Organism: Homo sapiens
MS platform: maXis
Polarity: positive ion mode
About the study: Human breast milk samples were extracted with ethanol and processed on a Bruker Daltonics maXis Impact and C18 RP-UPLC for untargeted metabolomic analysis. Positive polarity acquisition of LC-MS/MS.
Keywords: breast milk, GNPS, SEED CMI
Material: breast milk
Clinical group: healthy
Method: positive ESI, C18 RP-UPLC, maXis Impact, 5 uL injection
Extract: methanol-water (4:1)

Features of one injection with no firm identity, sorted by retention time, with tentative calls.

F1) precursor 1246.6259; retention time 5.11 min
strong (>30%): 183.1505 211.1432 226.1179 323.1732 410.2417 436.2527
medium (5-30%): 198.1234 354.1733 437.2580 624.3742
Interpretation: No confident match or formula.

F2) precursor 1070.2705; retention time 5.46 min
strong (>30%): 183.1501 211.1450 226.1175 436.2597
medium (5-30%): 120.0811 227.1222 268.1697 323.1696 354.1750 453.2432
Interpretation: Low-mass fragments fit 120.0811 C8H10N+. Possible markers: 120.0811 (phenylalanine immonium).

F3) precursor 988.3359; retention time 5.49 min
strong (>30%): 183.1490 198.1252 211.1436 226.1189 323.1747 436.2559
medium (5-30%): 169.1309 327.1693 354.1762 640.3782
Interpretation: No confident match or formula.

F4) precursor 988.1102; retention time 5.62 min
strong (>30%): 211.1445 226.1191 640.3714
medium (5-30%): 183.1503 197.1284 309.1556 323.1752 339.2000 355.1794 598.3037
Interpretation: Unknown.

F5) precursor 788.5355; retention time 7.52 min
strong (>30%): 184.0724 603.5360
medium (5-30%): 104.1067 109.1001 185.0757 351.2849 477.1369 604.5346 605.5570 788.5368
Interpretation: Low-mass fragments fit 104.1067 C5H14NO+.
